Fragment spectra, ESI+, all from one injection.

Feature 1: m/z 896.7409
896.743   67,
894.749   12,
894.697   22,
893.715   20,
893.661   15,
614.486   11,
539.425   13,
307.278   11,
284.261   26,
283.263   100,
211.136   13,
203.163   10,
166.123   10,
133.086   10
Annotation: Low-mass fragments fit 166.123 C10H16NO+, 133.086 C6H13O3+. Retention 12.9 min.

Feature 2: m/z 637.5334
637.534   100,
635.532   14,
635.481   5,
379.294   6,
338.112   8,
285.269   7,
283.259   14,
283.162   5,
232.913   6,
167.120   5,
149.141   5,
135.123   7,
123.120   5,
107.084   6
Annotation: Ion formula probably C37H74NaO6+. Another ion of the same compound would help confirm this. Retention 12.5 min.

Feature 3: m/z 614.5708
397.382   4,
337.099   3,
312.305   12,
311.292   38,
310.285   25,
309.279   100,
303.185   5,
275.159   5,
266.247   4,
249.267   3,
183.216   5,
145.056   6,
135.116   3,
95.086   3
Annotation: C37H76NO5+; most likely C37H72O5 as [M+NH4]+. No structure assigned. Retention 12.9 min.
Annotated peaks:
- 266.247 C17H32NO+
- 309.279 C20H37O2+
- 311.292 C20H39O2+

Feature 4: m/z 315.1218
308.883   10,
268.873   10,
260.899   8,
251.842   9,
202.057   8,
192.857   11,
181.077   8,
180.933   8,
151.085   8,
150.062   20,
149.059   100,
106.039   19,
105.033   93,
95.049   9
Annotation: Tentatively Diethylene glycol dibenzoate, O=C(OCCOCCOC(=O)c1ccccc1)c1ccccc1 (C18H18O5, [M+H]+). Retention 13.5 min.
Annotated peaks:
- 95.049 C6H7O+
- 105.033 C7H5O+
- 149.059 C9H9O2+
Candidates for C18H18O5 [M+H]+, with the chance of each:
- Diethylene glycol dibenzoate, O=C(OCCOCCOC(=O)c1ccccc1)c1ccccc1, p=0.54
- 2-[2-(2-benzoyloxyethoxy)ethyl]benzoic acid, O=C(OCCOCCc1ccccc1C(=O)O)c1ccccc1, p=0.08
- something else, p=0.38

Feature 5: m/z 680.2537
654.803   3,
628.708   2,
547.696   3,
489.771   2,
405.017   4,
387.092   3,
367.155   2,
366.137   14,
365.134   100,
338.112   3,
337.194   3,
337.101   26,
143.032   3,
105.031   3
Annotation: Formula candidates: C30H43NNaO15+ (84% of fragment height). Retention 13.8 min.

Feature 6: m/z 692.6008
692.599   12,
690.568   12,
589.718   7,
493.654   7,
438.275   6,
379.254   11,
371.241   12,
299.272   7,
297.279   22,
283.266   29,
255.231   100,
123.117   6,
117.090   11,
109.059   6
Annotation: Formula candidates: C39H82NO8+ (53% of fragment height). If C39H82NO8+: fragment formulas: 371.241 C20H35O6+, 299.272 C22H35+, 297.279 C19H37O2+, 255.231 C16H31O2+, 123.117 C9H15+, 117.090 C6H13O2+. Retention 12.7 min.

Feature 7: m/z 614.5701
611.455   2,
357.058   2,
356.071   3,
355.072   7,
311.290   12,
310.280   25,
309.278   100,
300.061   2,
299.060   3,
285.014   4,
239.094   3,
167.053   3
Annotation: C37H76NO5+; most likely C37H72O5 as [M+NH4]+. No structure assigned. Retention 12.3 min.
Annotated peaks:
- 309.278 C20H37O2+

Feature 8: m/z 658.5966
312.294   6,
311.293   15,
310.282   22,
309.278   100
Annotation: Ion formula probably C39H80NO6+. Retention 12.2 min.
Annotated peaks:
- 309.278 C20H37O2+
- 311.293 C20H39O2+
Candidates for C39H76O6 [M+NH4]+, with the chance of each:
- CCCCCCCCC=CCCCCCCCC(=O)OCCOCCOCCOCCOCCCCCCCCCCCCC (in silico), p=0.15
- something else, p=0.85

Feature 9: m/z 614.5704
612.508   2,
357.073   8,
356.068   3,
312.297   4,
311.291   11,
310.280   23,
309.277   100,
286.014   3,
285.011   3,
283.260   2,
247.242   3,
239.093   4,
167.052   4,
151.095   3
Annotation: C37H76NO5+; most likely C37H72O5 as [M+NH4]+. No structure assigned. Retention 12.3 min.
Annotated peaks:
- 309.277 C20H37O2+

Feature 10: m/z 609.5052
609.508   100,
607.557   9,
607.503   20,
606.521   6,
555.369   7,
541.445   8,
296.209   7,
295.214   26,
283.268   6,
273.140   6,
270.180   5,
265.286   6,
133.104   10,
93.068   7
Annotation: Ion formula probably C37H69O6+. This scan alone may not settle the call. Retention 12.9 min.

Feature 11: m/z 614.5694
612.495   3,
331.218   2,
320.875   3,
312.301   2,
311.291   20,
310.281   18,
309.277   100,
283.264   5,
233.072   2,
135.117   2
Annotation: C37H76NO5+; most likely C37H72O5 as [M+NH4]+. No structure assigned. Retention 12.4 min.
Annotated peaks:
- 283.264 C18H35O2+
- 309.277 C20H37O2+

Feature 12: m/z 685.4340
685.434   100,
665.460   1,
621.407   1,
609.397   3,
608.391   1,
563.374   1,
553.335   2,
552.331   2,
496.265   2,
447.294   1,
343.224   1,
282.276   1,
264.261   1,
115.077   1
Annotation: Ion formula probably C42H63NaO4P+. Another ion of the same compound would help confirm this. Retention 12.6 min.

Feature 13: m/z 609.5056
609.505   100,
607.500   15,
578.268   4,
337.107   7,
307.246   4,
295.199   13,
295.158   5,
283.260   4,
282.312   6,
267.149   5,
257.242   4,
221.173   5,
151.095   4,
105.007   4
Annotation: Ion formula probably C37H69O6+. This scan alone may not settle the call. Retention 12.8 min.

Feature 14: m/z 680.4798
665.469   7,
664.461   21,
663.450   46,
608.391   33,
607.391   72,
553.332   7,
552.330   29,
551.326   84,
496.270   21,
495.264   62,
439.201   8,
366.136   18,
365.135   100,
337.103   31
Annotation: Ion formula probably C42H67NO4P+. This scan alone may not settle the call. Retention 12.6 min.
Annotated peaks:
- 439.201 C26H32O4P+
- 495.264 C30H40O4P+
- 551.326 C34H48O4P+
- 607.391 C38H56O4P+ (C4H11N lost)
- 663.450 C42H64O4P+ (NH3 lost)
- 664.461 C42H65O4P+•

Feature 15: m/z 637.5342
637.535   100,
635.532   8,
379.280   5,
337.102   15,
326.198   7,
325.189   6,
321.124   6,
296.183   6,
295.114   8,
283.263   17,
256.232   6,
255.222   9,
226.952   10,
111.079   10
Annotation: Ion formula probably C39H73O6+. This scan alone may not settle the call. Retention 12.5 min.

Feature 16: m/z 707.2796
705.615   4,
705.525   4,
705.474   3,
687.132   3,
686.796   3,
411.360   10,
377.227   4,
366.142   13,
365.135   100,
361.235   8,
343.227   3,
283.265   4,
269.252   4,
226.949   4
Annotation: Ion formula probably C40H44NaO10+. Retention 13.0 min.
Annotated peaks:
- 365.135 C20H22NaO5+
- 366.142 C20H23NaO5+•

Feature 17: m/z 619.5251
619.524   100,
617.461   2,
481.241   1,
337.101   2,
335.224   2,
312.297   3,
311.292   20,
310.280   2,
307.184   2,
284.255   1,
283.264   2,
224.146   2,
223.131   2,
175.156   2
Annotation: Ion formula probably C39H71O5+. This scan alone may not settle the call. Retention 12.6 min.

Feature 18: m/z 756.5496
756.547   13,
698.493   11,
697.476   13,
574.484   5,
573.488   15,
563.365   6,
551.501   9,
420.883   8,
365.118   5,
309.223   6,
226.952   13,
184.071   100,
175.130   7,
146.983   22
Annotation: Ion formula probably C42H79NO8P+. This scan alone may not settle the call. Retention 13.2 min.

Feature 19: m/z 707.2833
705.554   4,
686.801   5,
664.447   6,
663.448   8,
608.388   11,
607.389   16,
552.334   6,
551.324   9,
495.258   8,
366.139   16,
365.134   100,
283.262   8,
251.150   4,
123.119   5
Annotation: Ion formula probably C40H44NaO10+. This scan alone may not settle the call. Retention 12.8 min.
Annotated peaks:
- 365.134 C20H22NaO5+

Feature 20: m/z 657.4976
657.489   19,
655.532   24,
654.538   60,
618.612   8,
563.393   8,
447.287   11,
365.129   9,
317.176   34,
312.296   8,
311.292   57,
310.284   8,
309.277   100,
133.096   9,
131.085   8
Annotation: Low-mass fragments fit 133.096 C5H13N2O2+, 131.085 C10H11+. Retention 12.6 min.

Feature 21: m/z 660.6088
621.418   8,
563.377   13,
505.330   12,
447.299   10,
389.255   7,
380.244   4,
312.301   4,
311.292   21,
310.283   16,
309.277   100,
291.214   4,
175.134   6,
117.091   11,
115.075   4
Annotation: Low-mass fragments fit 117.091 C6H13O2+. Formula candidates: C39H82NO6+ (51% of fragment height). Retention 12.3 min.

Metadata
Source: Homo sapiens
Acquired on: maXis
Study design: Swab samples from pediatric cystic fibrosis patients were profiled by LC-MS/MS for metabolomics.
Clinical group: pediatric cystic fibrosis
Method: maXis LC-MS/MS
Dataset: Pediatric CF samples
Accession: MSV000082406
